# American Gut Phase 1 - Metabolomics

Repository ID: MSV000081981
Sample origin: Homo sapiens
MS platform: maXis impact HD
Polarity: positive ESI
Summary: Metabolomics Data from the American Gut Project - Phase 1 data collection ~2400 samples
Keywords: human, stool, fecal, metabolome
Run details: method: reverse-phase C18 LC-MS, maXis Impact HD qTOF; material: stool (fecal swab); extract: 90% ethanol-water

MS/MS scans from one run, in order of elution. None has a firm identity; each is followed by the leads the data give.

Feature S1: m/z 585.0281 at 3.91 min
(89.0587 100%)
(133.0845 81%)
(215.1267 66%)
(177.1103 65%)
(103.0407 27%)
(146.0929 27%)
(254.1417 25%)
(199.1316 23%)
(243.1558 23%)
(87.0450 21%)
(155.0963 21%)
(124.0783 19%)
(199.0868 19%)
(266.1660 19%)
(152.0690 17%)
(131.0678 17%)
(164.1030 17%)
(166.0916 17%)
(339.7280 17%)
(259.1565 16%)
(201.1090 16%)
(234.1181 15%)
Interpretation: By mass alone: 89.0587 C4H9O2+. Possible markers: 89.0587 (polyethylene glycol unit). No confident formula. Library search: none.

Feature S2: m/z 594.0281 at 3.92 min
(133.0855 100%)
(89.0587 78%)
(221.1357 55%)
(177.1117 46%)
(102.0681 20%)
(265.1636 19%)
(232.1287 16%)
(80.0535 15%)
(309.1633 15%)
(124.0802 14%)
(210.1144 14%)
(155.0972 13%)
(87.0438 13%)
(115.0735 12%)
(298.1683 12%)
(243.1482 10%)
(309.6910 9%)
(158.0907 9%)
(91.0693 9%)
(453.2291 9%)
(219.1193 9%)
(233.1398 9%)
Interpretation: By mass alone: 89.0587 C4H9O2+, 87.0438 C4H7O2+. Possible markers: 89.0587 (polyethylene glycol unit). No confident formula. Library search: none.

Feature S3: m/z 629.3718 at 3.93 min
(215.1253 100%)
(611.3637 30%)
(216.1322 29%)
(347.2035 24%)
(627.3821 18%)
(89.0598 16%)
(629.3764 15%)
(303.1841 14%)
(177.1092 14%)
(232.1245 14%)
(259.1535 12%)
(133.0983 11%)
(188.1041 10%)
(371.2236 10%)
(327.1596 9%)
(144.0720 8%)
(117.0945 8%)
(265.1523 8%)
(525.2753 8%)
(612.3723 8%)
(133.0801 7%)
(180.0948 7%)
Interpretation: Best ion formula, uncertain: C29H57O14+. A better scan would help confirm this. Some main peaks are unassigned, so the spectrum may be mixed.

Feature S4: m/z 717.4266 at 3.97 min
(215.1269 100%) C11H19O4+
(699.4074 19%)
(303.1760 19%)
(717.4319 15%) precursor
(700.4102 13%)
(177.1114 10%)
(259.1528 10%) C13H23O5+
(89.0585 8%)
(189.1093 7%)
(87.0439 7%) C4H7O2+
(97.0995 6%)
(347.1827 6%) C20H27O5+
(197.1161 6%) C11H17O3+
(611.3701 6%)
(435.2471 6%)
(672.8361 5%)
(701.4197 5%)
(523.2951 5%)
(592.7899 5%)
(623.3434 5%) C26H55O16+ (C7H10 lost)
(596.7765 4%)
(391.2286 4%)
Interpretation: Ion C33H65O16+, likely [M+H]+ of C33H64O16; structure open. A better scan would help confirm this. (p = 0.92).
Chance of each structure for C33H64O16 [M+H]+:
  O=C(O)CCCCCCCC(=O)OCCOCCOCCOCCOCCOCCOCCOCCOCCOCCOCCOCCO (in silico) 0.19
  something else 0.81

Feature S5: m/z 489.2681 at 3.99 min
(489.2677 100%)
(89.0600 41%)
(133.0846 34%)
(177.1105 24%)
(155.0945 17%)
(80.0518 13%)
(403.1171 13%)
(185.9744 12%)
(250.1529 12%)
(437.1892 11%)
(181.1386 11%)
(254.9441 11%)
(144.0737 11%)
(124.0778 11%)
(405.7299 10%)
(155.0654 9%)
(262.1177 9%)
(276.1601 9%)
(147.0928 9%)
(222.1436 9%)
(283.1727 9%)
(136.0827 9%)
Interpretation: Best ion formula, uncertain: C24H41O10+. A better scan would help confirm this.

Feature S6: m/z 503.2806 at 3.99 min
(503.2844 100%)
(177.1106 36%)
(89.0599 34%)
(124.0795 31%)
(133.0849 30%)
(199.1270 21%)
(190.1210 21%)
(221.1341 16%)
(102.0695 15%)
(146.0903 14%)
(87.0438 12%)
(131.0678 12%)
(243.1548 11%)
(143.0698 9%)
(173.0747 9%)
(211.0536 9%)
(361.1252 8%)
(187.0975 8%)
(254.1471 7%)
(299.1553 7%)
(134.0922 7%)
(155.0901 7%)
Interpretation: Best ion formula, uncertain: C23H44NaO10+. This ion alone may not settle the call.

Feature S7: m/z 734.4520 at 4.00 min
(734.4546 100%) precursor
(215.1267 64%) C11H19O4+
(303.1806 14%) C15H27O6+
(259.1543 13%) C13H23O5+
(133.0869 11%)
(717.4373 10%)
(177.1091 7%)
(285.1638 7%) C22H21+
(241.1417 7%) C13H21O4+
(347.2058 6%) C17H31O7+
(585.0734 5%)
(89.0605 4%) C4H9O2+
(107.0890 4%)
(346.9423 4%)
(539.7128 4%)
(642.0945 3%)
(718.4216 3%) C32H64NO16+ (CH4 lost)
(265.1795 3%) C16H25O3+
(631.9104 3%)
(129.0717 3%)
(304.1732 3%) C14H26NO6+
(691.3776 3%)
Interpretation: Ion C33H68NO16+, likely [M+NH4]+ of C33H64O16; structure open. (p = 0.88).
Chance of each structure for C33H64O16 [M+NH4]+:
  O=C(O)CCCCCCCC(=O)OCCOCCOCCOCCOCCOCCOCCOCCOCCOCCOCCOCCO (in silico) 0.19
  something else 0.81

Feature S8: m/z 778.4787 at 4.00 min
(215.1292 100%) C14H17NO+•
(778.4799 92%) precursor
(216.1311 32%)
(259.1549 19%) C13H23O5+
(241.1433 18%) C13H21O4+
(89.0597 16%) C4H9O2+
(133.0860 13%) C6H13O3+
(761.4653 11%)
(304.1758 7%) C14H26NO6+
(303.1748 7%) C22H23O+
(569.3507 6%) C27H53O12+
(744.4515 6%)
(354.0595 6%)
(382.0684 6%)
(219.1344 6%)
(197.1136 6%)
(329.1886 6%) C24H25O+
(533.2313 5%)
(679.4701 5%)
(83.0833 5%)
(125.1033 5%)
(175.0987 4%)
Interpretation: Composition C35H72NO17+; not identified further. A better scan would help confirm this. (p = 0.95)

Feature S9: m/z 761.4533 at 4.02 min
(215.1276 100%) C11H19O4+
(743.4287 15%)
(133.0861 14%) C6H13O3+
(761.4543 14%) precursor
(216.1302 13%)
(303.1783 12%) C15H27O6+
(185.1163 12%) C10H17O3+
(197.1118 12%)
(259.1555 12%)
(435.2629 12%)
(89.0598 12%) C4H9O2+
(397.3767 10%)
(391.2298 9%) C19H35O8+
(602.0259 9%)
(744.4617 8%)
(725.4163 8%)
(241.1566 8%)
(347.2105 8%)
(338.8930 7%)
(680.5778 7%)
(191.1049 7%)
(125.0591 7%) C7H9O2+
Interpretation: Ion C35H69O17+, likely [M+H]+ of C35H68O17; structure open. A better scan would help confirm this. (p = 0.87).
Chance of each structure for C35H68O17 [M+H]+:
  O=C(O)CCCCCCCC(=O)OCCOCCOCCOCCOCCOCCOCCOCCOCCOCCOCCOCCOCCO (in silico) 0.15
  something else 0.85

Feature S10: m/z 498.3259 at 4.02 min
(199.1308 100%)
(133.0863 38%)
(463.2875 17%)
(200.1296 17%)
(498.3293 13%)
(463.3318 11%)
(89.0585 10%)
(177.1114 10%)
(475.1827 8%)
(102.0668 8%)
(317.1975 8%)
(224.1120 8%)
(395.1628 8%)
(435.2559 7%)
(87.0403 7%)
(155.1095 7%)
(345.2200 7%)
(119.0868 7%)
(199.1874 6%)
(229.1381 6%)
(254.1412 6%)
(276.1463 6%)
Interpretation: Best ion formula, uncertain: C23H48NO10+. A better scan would help confirm this. Some main peaks are unassigned, so the spectrum may be mixed.

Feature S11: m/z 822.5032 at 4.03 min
(822.5041 100%) precursor
(215.1266 88%) C11H19O4+
(133.0853 25%) C6H13O3+
(259.1506 21%)
(89.0566 19%)
(303.1837 18%) C18H25NO3+•
(805.4532 14%)
(260.1633 13%) C16H22NO2+
(806.4840 10%)
(455.8452 10%)
(348.2130 9%)
(650.7662 8%)
(183.0787 8%)
(262.0126 7%)
(633.7437 7%)
(646.1464 7%)
(90.0640 7%)
(241.1477 7%)
(258.1443 7%)
(303.1378 7%) C21H19O2+
(354.0101 7%)
(754.0379 7%)
Interpretation: Best ion formula, uncertain: C37H76NO18+. A better scan would help confirm this. (p = 0.85)

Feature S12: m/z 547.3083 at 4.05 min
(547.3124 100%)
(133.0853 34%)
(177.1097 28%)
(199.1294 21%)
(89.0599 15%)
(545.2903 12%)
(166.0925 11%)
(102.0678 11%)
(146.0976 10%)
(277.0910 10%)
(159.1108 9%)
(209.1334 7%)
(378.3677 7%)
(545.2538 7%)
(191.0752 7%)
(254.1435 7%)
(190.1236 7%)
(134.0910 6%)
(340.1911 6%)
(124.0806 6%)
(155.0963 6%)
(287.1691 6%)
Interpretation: Best ion formula, uncertain: C27H47O11+. A better scan would help confirm this.

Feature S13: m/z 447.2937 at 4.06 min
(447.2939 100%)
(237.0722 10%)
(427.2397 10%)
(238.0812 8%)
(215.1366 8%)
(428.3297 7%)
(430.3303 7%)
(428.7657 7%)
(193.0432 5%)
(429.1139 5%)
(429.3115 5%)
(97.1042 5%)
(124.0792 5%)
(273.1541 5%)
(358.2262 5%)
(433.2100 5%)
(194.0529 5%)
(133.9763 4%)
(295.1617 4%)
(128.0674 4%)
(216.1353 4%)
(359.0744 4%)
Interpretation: Best ion formula, uncertain: C21H44NaO8+. This ion alone may not settle the call.

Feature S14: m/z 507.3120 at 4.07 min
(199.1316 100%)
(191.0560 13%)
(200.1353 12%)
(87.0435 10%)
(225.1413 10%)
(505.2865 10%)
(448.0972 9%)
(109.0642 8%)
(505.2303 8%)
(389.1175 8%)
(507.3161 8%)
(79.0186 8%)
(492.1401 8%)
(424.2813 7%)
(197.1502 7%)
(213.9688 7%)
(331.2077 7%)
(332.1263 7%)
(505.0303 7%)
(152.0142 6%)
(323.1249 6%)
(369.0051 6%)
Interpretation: By mass alone: 87.0435 C4H7O2+, 79.0186 C5H3O+. No confident formula. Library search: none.

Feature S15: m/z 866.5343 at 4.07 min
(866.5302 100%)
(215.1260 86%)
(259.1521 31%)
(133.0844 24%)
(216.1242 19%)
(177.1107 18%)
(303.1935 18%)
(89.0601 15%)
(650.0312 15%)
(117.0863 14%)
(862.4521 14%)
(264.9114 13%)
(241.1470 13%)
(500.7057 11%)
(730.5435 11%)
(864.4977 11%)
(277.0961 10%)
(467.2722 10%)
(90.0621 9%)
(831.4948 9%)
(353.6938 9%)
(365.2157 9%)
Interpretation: Composition C39H80NO19+; not identified further. A better scan would help confirm this.

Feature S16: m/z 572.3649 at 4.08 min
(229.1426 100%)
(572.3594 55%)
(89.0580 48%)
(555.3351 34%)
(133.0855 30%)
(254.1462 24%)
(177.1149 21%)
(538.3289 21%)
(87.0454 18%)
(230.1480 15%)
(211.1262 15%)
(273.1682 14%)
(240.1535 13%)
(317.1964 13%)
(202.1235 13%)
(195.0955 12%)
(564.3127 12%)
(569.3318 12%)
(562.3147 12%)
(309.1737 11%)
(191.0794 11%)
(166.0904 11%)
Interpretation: Best ion formula, uncertain: C26H54NO12+. A better scan would help confirm this.

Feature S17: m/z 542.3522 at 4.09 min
(199.1329 100%) C11H19O3+
(542.3566 36%) precursor
(133.0850 19%) C6H13O3+
(177.1129 17%)
(280.1288 14%) C15H20O5+•
(89.0604 11%) C4H9O2+
(124.0815 10%)
(200.1351 9%)
(125.0438 9%) C3H9O5+
(476.9367 9%)
(109.1026 8%)
(331.2010 8%)
(507.3223 8%)
(129.0521 8%)
(243.1584 8%) C13H23O4+
(131.0759 8%)
(513.5068 8%)
(458.8742 8%)
(155.0979 7%)
(166.0880 7%)
(289.1527 7%)
(236.9760 7%)
Interpretation: Best ion formula, uncertain: C25H52NO11+. A better scan would help confirm this. (p = 0.79)

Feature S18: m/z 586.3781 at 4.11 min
(199.1316 100%) C11H19O3+
(586.3794 34%) precursor
(133.0848 32%) C6H13O3+
(177.1109 28%)
(89.0593 22%) C4H9O2+
(551.3372 10%)
(200.1338 8%)
(134.0909 7%)
(229.1458 7%)
(265.1689 6%)
(168.0427 5%)
(552.4033 5%)
(117.0952 4%)
(188.0852 4%)
(351.2012 4%) C16H31O8+
(584.0896 4%)
(146.0951 4%)
(152.0599 4%)
(164.1053 4%)
(271.1790 4%)
(403.0867 4%)
(564.6711 4%)
Interpretation: Ion C27H56NO12+, likely [M+NH4]+ of C27H52O12; structure open. A better scan would help confirm this. (p = 0.74)

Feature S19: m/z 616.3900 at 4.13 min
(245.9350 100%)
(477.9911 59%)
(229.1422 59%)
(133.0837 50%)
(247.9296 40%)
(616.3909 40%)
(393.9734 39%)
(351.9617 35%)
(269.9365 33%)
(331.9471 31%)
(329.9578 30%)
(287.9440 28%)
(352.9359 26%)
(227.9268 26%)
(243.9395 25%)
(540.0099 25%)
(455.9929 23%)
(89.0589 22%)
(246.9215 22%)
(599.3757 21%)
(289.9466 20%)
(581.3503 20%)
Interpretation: Best ion formula, uncertain: C28H58NO13+. Some main peaks are unassigned, so the spectrum may be mixed.

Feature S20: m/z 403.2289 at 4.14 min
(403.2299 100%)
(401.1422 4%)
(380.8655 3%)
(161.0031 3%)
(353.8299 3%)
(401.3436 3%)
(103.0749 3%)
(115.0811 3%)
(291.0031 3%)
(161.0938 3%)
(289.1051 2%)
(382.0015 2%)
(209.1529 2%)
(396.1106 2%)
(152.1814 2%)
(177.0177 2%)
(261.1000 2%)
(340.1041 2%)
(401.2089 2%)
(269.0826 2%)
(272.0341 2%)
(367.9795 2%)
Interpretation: Best ion formula, uncertain: C24H35O3S+. A better scan would help confirm this.

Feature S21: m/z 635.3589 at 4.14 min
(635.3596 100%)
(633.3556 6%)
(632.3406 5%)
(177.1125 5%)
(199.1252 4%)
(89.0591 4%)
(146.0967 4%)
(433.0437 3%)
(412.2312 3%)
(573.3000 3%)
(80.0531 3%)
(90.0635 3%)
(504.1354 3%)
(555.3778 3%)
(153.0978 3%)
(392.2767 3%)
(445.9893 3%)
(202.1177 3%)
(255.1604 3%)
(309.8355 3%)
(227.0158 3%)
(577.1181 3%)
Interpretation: Best ion formula, uncertain: C29H56NaO13+. This ion alone may not settle the call.

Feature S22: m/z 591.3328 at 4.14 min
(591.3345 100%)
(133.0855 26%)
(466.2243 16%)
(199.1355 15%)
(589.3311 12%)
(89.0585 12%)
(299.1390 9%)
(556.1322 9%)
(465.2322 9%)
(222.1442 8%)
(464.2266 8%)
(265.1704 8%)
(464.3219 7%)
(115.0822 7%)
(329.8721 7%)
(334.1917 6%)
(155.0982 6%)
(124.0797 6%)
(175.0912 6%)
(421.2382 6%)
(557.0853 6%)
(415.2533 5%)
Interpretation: Best ion formula, uncertain: C27H52NaO12+. This ion alone may not settle the call.
